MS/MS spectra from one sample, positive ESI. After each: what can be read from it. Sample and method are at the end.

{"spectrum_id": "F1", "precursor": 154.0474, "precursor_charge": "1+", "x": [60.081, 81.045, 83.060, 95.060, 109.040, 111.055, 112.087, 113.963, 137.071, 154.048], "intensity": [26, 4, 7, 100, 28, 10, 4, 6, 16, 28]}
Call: Best ion formula, uncertain: C5H9NNaO3+. Another ion of the same compound would help confirm this. RT 0.4 min.

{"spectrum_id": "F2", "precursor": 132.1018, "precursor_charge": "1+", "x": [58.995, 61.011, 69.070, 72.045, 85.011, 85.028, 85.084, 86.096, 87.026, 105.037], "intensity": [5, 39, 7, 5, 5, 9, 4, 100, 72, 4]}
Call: C6H14NO2+; most likely C6H13NO2 as [M+H]+. No structure assigned. Some main peaks are unassigned, so the spectrum may be mixed. RT 0.4 min.

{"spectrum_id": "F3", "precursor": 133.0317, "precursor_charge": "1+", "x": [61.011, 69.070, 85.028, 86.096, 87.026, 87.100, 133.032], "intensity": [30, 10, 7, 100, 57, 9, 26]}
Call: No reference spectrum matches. Formula: undetermined. Neutral losses: CH2O2 to 87.026. Fragments with one fitting formula: 85.028 C4H5O2+, 69.070 C5H9+. RT 0.5 min.

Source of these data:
Source: Escherichia coli
Mass spectrometer: Q Exactive
Preparation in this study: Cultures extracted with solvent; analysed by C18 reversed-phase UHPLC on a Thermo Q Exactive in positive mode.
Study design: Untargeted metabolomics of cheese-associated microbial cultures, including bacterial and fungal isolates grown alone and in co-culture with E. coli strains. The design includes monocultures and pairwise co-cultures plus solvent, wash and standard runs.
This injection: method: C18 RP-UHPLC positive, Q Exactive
Study: cheese cultures - Jan 2018
Tags: cheese, bacteria, fungi, untargeted
MassIVE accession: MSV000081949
